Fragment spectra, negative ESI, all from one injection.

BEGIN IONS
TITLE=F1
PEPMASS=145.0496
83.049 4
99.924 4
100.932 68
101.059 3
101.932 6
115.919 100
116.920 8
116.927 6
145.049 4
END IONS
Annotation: Likely inorganic or metal-containing ion. The spectrum may be mixed. It comes off at 1076 s. CE 21.5.

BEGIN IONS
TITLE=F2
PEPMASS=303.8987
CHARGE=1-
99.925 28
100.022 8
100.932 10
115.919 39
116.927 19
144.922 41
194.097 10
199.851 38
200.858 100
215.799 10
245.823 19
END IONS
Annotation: Likely inorganic or metal-containing ion. It comes off at 1073 s. CE 21.5.

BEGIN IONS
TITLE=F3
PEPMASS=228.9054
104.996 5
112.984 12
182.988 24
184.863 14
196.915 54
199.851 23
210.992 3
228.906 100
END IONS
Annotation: Likely inorganic or metal-containing ion. It comes off at 1076 s. CE 21.5.

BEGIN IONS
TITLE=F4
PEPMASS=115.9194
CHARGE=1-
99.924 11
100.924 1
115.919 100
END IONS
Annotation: Likely inorganic or metal-containing ion. This scan alone may not settle the call. It comes off at 1072 s. CE 21.5.

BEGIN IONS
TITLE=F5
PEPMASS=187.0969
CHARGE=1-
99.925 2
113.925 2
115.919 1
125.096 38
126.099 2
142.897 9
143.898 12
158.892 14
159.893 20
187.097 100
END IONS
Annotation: Likely inorganic or metal-containing ion. This scan alone may not settle the call. It comes off at 1074 s. CE 21.5.

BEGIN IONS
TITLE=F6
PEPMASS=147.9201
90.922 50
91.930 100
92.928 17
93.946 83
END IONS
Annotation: Likely inorganic or metal-containing ion. It comes off at 1076 s. CE 21.5.

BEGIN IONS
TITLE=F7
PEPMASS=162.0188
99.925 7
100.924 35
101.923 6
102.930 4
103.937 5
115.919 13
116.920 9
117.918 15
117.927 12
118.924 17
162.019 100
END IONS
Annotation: Likely inorganic or metal-containing ion. The spectrum may be mixed. It comes off at 1073 s. CE 21.5.

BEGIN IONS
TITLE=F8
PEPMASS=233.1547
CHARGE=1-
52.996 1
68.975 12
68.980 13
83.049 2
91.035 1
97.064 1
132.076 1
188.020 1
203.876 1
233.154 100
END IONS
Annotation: Ion formula probably C15H21O2-. This ion alone may not settle the call. It comes off at 1074 s. CE 21.5.

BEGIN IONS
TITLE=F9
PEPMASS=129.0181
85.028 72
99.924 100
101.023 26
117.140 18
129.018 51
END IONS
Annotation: Likely inorganic or metal-containing ion. This scan alone may not settle the call. The spectrum may be mixed. It comes off at 1071 s. CE 21.5.

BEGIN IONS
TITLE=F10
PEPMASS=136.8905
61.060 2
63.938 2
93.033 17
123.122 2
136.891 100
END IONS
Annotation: Likely inorganic or metal-containing ion. This scan alone may not settle the call. The spectrum may be mixed. It comes off at 1071 s. CE 21.5.

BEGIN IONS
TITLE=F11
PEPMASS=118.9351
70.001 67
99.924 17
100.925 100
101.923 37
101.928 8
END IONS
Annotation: Likely inorganic or metal-containing ion. The spectrum may be mixed. It comes off at 1071 s. CE 21.5.

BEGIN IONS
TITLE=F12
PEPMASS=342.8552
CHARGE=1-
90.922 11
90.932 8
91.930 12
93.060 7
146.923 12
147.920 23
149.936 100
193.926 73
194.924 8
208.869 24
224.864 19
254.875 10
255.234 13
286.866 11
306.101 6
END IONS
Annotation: Likely inorganic or metal-containing ion. It comes off at 1070 s. CE 21.5.

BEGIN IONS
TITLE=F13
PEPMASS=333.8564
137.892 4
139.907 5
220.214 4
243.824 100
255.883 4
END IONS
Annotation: Likely inorganic or metal-containing ion. It comes off at 1075 s. CE 21.5.

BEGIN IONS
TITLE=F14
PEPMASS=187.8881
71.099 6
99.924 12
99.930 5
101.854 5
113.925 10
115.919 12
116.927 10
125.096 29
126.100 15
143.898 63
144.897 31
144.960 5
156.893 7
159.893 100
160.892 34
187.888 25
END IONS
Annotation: Likely inorganic or metal-containing ion. It comes off at 1075 s. CE 21.5.

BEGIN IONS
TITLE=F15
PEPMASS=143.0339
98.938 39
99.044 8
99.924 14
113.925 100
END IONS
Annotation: Likely inorganic or metal-containing ion. The spectrum may be mixed. It comes off at 1078 s. CE 21.5.

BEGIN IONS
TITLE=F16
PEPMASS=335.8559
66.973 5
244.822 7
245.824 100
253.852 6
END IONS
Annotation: Likely inorganic or metal-containing ion. It comes off at 1069 s. CE 21.5.

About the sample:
Sample origin: Solanum lycopersicum
Instrument: Thermo Q Exactive Plus Orbitrap
Run details: method: C30 reversed phase, negative mode; treatment: hypoxia (48 h waterlogging); strain: Moneymaker; material: roots; extract: isopropanol/chloroform/methanol lipid extraction; chromatography: Reversed phase; Thermo Accucore C30 (150 x 2.1mm,2.6um)
Title: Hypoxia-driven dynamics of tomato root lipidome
